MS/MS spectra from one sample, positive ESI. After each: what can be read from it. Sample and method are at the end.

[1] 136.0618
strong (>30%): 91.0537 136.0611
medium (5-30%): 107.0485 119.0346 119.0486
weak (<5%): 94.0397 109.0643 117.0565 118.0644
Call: Composition C5H6N5+; not identified further. Much of the strong signal is not assigned to this ion. It comes off at 1.9 min.

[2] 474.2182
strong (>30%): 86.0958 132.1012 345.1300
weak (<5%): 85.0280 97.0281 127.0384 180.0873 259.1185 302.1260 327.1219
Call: Tentative composition C18H36NO13+. This ion alone may not settle the call. (p = 0.70). It comes off at 1.9 min.

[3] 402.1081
strong (>30%): 143.0267 [C5H7N2OS+] 170.0377 [C6H8N3OS+]
medium (5-30%): 84.0438 [C4H6NO+] 86.0959 [C5H12N+] 100.0209 [C4H6NS+] 130.0491 [C5H8NO3+] 152.0271 [C6H6N3S+] 153.0110 [C6H5N2OS+] 181.0057 [C7H5N2O2S+] 182.0371 [C7H8N3OS+] 210.0324 [C8H8N3O2S+] 228.0433 [C8H10N3O3S+] 236.0482 [C10H10N3O2S+] 255.0532 256.0382 [C9H10N3O4S+] 273.0650 [C9H13N4O4S+] 281.0697 [C11H13N4O3S+] 327.0750 [C12H15N4O5S+]
weak (<5%): 99.0545 125.0161 [C5H5N2S+] 126.0002 [C5H4NOS+] 127.0489 128.0336 132.1014 [C6H14NO2+] 153.0658 168.0222 181.0605 [C8H9N2O3+] 186.0323 199.0704 211.0162 211.0719 227.0589 [C8H11N4O2S+] 232.0374 257.0767 [C10H13N2O6+] 264.0445 310.0486
Call: C14H20N5O7S+; most likely C14H19N5O7S as [M+H]+. No structure assigned. Class: Carboxylic acids and derivatives. (p = 0.86). It comes off at 1.9 min.

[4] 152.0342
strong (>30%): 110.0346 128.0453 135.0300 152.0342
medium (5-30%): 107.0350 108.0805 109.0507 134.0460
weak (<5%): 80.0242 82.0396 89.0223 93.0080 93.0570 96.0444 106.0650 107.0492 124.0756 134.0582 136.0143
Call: Tentative composition C7H6NO3+. This ion alone may not settle the call. It comes off at 1.8 min.

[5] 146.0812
strong (>30%): 84.0439 [C4H6NO+] 91.0537 119.0484
weak (<5%): 82.0366 83.0678 83.1134 103.0535
Call: C6H12NO3+; most likely C6H11NO3 as [M+H]+. No structure assigned. (p = 0.76). It comes off at 1.9 min.

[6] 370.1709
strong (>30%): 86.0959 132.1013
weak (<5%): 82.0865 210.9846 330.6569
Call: Fragments with one fitting formula: 132.1013 C6H14NO2+, 86.0959 C5H12N+. Possible markers: 86.0959 (leucine or isoleucine immonium). Ranked ion formulas (unconfirmed): C14H28NO10+ 0.81. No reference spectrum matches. It comes off at 1.9 min.

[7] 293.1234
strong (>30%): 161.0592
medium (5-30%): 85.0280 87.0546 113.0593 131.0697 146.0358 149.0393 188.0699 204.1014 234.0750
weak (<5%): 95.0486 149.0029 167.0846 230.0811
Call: Precursor loses C6H10O5 to 131.0697. Fragments with one fitting formula: 131.0697 C6H11O3+, 113.0593 C6H9O2+, 87.0546 C3H7N2O+, 85.0280 C4H5O2+. Formula: undetermined. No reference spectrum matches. It comes off at 1.9 min.

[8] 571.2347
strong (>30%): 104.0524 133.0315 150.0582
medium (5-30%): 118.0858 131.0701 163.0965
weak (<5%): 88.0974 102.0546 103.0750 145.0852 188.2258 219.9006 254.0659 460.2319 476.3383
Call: Fragments with one fitting formula: 131.0701 C6H11O3+, 118.0858 C5H12NO2+. Formula: undetermined. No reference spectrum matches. It comes off at 1.9 min.

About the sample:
Organism: Sorghum bicolor
Mass spectrometer: Orbitrap Fusion
Run details: material: root; strain: accession PI29; method: HSS T3 reversed-phase LC, positive ESI, Orbitrap Fusion
Dataset: Sorghum Root Metabolomics
